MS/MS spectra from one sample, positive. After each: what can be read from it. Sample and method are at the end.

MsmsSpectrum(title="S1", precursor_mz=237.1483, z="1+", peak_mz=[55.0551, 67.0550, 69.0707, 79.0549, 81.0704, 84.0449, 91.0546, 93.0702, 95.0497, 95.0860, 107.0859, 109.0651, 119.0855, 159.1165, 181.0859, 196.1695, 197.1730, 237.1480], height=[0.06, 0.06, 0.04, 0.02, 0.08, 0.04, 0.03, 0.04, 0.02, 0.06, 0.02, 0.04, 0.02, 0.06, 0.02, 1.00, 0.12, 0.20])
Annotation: C14H21O3+; most likely C14H20O3 as [M+H]+. No structure assigned. Some main peaks are unassigned, so the spectrum may be mixed. Elutes at 391 s.

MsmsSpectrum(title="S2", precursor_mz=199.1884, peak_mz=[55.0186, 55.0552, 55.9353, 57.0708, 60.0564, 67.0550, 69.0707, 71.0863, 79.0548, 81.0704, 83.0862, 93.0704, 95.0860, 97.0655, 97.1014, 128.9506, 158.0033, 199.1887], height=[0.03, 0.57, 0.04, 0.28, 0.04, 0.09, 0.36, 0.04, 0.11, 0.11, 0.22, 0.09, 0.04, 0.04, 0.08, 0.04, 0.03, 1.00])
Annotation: Ion formula C12H24NO+; adduct and structure open. What was isolated is the M+1 isotope of that ion. Confidence 0.98. Elutes at 400 s.

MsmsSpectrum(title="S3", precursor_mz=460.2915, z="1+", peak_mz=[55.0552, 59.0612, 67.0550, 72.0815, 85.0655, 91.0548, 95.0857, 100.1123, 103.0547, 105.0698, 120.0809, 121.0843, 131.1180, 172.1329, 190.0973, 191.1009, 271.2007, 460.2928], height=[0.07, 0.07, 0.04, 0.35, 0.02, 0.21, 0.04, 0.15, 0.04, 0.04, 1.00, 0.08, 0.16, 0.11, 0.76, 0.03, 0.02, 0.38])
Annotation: Low-mass fragments fit 131.1180 C6H15N2O+, 120.0809 C8H10N+, 100.1123 C6H14N+, 91.0548 C7H7+. Elutes at 393 s.

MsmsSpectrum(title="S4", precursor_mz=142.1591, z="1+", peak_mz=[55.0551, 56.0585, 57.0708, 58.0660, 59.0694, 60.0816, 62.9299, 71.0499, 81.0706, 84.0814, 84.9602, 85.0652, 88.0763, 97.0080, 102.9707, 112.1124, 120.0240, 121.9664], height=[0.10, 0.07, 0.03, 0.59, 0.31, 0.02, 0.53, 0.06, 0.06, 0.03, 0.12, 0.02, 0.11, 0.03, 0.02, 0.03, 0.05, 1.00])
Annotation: Ion formula C9H20N+; adduct and structure open. This scan alone may not settle the call. Some main peaks are unassigned, so the spectrum may be mixed. Elutes at 388 s.

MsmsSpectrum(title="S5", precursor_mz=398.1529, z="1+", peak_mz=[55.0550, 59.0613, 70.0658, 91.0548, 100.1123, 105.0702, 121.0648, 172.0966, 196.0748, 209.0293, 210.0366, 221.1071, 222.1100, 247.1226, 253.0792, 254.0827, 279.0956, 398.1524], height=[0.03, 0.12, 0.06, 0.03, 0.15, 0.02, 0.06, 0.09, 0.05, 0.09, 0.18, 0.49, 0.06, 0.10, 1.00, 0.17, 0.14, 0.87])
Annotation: Likely O=C(O)COCCN1CCN(C2=Nc3ccccc3Sc3ccccc32)CC1 (C21H23N3O3S, [M+H]+). Class: Benzothiazepines. Confidence 0.71. Elutes at 398 s.
Structure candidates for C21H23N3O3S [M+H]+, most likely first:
O=C(O)COCCN1CCN(C2=Nc3ccccc3Sc3ccccc32)CC1, p=71%
other, p=29%
Annotated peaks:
398.1524 C21H24N3O3S+ (precursor)
279.0956 C17H15N2S+ (C4H9NO3 lost)
253.0792 C15H13N2S+ (C6H11NO3 lost)
247.1226 C17H15N2+ (C4H9NO3S lost)
221.1071 C15H13N2+ (C6H11NO3S lost)
196.0748 C5H14N3O3S+
172.0966 C8H14NO3+
121.0648 C8H9O+
100.1123 C6H14N+
70.0658 C4H8N+
59.0613 C2H7N2+

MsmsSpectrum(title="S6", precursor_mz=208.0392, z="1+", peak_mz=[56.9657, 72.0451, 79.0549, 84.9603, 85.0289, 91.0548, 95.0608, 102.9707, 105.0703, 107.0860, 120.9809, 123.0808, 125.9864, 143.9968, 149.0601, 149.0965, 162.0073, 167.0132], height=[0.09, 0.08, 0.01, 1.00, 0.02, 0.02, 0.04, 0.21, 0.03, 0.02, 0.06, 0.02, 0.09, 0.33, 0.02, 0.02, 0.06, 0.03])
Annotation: Likely inorganic or metal-containing ion. Confidence 0.80. Elutes at 386 s.

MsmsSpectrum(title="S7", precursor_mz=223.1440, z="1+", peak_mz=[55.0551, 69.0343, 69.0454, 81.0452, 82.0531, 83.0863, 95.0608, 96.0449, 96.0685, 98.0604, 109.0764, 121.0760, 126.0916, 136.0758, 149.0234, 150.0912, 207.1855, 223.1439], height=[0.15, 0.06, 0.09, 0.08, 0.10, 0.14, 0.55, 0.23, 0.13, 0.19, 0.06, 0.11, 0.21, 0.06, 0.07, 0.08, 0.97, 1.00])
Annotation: Tentative composition C12H19N2O2+. This ion alone may not settle the call. Confidence 0.84. Elutes at 383 s.
Annotated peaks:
223.1439 C12H19N2O2+ (precursor)
150.0912 C9H12NO+ (C3H7NO lost)
136.0758 C8H10NO+ (C4H9NO lost)
126.0916 C7H12NO+ (C5H7NO lost)
121.0760 C7H9N2+ (C5H10O2 lost)
109.0764 C6H9N2+ (C6H10O2 lost)
98.0604 C5H8NO+ (C7H11NO lost)
96.0449 C5H6NO+ (C7H13NO lost)
95.0608 C5H7N2+ (C7H12O2 lost)
83.0863 C6H11+ (C6H8N2O2 lost)
81.0452 C4H5N2+ (C8H14O2 lost)
69.0454 C3H5N2+ (C9H14O2 lost)
69.0343 C4H5O+ (C8H14N2O lost)
55.0551 C4H7+ (C8H12N2O2 lost)

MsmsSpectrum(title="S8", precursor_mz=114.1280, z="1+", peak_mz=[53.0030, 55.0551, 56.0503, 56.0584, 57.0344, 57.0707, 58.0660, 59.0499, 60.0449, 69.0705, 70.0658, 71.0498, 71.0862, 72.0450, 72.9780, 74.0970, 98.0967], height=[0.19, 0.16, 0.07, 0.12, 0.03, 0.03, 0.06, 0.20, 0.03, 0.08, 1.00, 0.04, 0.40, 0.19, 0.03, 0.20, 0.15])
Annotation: Tentative composition C7H16N+. Confidence 0.67. Elutes at 395 s.
Annotated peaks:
98.0967 C6H12N+ (CH4 lost)
74.0970 C4H12N+ (C3H4 lost)
71.0862 C5H11+ (C2H5N lost)
70.0658 C4H8N+ (C3H8 lost)
69.0705 C5H9+ (C2H7N lost)
58.0660 C3H8N+ (C4H8 lost)
56.0503 C3H6N+ (C4H10 lost)
55.0551 C4H7+ (C3H9N lost)

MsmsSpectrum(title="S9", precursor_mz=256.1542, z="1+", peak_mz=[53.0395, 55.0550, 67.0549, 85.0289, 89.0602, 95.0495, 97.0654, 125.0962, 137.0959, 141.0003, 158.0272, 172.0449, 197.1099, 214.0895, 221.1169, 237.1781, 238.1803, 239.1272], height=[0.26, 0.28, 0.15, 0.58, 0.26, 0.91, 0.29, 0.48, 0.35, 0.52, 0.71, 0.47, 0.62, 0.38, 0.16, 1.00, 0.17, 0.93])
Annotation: C13H22NO4+; most likely C13H18O4 as [M+NH4]+. No structure assigned. Elutes at 394 s.

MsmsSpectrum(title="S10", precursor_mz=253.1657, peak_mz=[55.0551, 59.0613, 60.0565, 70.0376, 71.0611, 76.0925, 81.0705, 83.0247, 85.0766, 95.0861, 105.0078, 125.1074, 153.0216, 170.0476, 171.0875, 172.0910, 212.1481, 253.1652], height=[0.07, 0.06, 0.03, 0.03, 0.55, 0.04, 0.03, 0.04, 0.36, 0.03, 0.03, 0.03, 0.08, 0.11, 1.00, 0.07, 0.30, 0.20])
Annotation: [M+H]+ of C12H20N4O2; best candidate, uncertain: Hexazinone, CN(C)c1nc(=O)n(C2CCCCC2)c(=O)n1C. Class: Organonitrogen compounds. Confidence 0.65. Elutes at 401 s.
Structure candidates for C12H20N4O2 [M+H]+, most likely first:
Hexazinone, CN(C)c1nc(=O)n(C2CCCCC2)c(=O)n1C, p=65%
other, p=35%
Annotated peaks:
253.1652 C12H21N4O2+ (precursor)
171.0875 C6H11N4O2+ (C6H10 lost)
85.0766 C4H9N2+ (C8H12N2O2 lost)
71.0611 C3H7N2+ (C9H14N2O2 lost)
59.0613 C2H7N2+ (C10H14N2O2 lost)
55.0551 C4H7+ (C8H14N4O2 lost)

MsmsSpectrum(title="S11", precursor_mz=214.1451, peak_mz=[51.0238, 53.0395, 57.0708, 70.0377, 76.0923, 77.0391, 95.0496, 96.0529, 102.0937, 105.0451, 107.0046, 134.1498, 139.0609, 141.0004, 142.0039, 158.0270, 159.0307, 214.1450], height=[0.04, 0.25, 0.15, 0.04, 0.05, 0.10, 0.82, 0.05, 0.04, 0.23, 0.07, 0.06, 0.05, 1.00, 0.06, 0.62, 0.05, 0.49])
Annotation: Low-mass fragments fit 95.0496 C6H7O+. Elutes at 399 s.

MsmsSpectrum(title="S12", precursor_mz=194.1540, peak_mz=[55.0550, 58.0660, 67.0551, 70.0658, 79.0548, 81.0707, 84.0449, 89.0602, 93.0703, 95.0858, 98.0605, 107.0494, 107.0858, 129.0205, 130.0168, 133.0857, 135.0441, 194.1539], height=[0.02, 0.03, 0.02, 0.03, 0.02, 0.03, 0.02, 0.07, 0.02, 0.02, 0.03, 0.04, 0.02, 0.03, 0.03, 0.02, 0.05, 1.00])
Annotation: Tentative composition C12H20NO+. This spectrum alone may not be enough to confirm it. Confidence 0.83. Elutes at 394 s.
Structure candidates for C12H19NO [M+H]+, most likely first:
1-azatricyclo[7.3.1.05,13]tridecan-2-one, O=C1CCC2CCCC3CCCN1C32, p=12%
other, p=88%
Annotated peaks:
194.1539 C12H20NO+ (precursor)
107.0858 C8H11+ (C4H9NO lost)
107.0494 C7H7O+ (C5H13N lost)
98.0605 C5H8NO+ (C7H12 lost)
95.0858 C7H11+ (C5H9NO lost)
93.0703 C7H9+ (C5H11NO lost)
84.0449 C4H6NO+ (C8H14 lost)
81.0707 C6H9+ (C6H11NO lost)
79.0548 C6H7+ (C6H13NO lost)
70.0658 C4H8N+ (C8H12O lost)
67.0551 C5H7+ (C7H13NO lost)
58.0660 C3H8N+ (C9H12O lost)
55.0550 C4H7+ (C8H13NO lost)

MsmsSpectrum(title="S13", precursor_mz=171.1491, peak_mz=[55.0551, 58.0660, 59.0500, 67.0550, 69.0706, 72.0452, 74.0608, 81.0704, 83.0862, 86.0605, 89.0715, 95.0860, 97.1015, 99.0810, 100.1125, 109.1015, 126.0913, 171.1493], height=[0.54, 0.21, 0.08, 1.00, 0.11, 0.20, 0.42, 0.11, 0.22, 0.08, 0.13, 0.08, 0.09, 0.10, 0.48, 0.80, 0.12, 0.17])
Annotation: C9H19N2O+; most likely C9H18N2O as [M+H]+. No structure assigned. Confidence 0.76. Elutes at 383 s.
Annotated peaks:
171.1493 C9H19N2O+ (precursor)
126.0913 C7H12NO+ (C2H7N lost)
109.1015 C8H13+ (CH6N2O lost)
100.1125 C6H14N+ (C3H5NO lost)
99.0810 C6H11O+ (C3H8N2 lost)
97.1015 C7H13+ (C2H6N2O lost)
95.0860 C7H11+ (C2H8N2O lost)
89.0715 C3H9N2O+ (C6H10 lost)
86.0605 C4H8NO+ (C5H11N lost)
83.0862 C6H11+ (C3H8N2O lost)
81.0704 C6H9+ (C3H10N2O lost)
74.0608 C3H8NO+ (C6H11N lost)
72.0452 C3H6NO+ (C6H13N lost)
69.0706 C5H9+ (C4H10N2O lost)
67.0550 C5H7+ (C4H12N2O lost)
59.0500 C3H7O+ (C6H12N2 lost)
58.0660 C3H8N+ (C6H11NO lost)
55.0551 C4H7+ (C5H12N2O lost)

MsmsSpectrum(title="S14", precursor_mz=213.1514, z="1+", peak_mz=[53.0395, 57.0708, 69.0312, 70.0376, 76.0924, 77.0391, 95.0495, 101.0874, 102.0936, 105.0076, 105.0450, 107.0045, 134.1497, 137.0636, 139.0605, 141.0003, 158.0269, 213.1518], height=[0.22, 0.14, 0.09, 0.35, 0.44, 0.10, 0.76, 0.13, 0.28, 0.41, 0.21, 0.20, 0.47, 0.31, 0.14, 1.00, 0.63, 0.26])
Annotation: Unknown. Elutes at 400 s.

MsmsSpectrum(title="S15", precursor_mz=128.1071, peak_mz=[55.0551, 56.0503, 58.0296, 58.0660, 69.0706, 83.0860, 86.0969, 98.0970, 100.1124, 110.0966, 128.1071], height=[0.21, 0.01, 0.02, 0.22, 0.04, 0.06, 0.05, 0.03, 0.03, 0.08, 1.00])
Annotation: C7H14NO+; most likely C7H13NO as [M+H]+. No structure assigned. Confidence 0.88. Elutes at 394 s.
Structure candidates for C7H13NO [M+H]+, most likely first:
azepane-1-carbaldehyde, O=CN1CCCCCC1, p=7%
azocan-2-one, O=C1CCCCCCN1, p=3%
other, p=90%
Annotated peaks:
128.1071 C7H14NO+ (precursor)
110.0966 C7H12N+ (H2O lost)
100.1124 C6H14N+ (CO lost)
98.0970 C6H12N+ (CH2O lost)
86.0969 C5H12N+ (C2H2O lost)
83.0860 C6H11+ (CH3NO lost)
69.0706 C5H9+ (C2H5NO lost)
58.0660 C3H8N+ (C4H6O lost)
58.0296 C2H4NO+ (C5H10 lost)
56.0503 C3H6N+ (C4H8O lost)
55.0551 C4H7+ (C3H7NO lost)

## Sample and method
Study organism: Water
Study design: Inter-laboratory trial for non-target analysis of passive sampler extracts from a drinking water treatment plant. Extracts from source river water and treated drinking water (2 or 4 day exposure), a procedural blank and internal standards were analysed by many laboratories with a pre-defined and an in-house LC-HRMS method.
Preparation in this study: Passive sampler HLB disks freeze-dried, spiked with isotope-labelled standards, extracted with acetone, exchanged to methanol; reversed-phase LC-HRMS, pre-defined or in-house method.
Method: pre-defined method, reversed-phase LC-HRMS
Material: river water passive sampler extract
MassIVE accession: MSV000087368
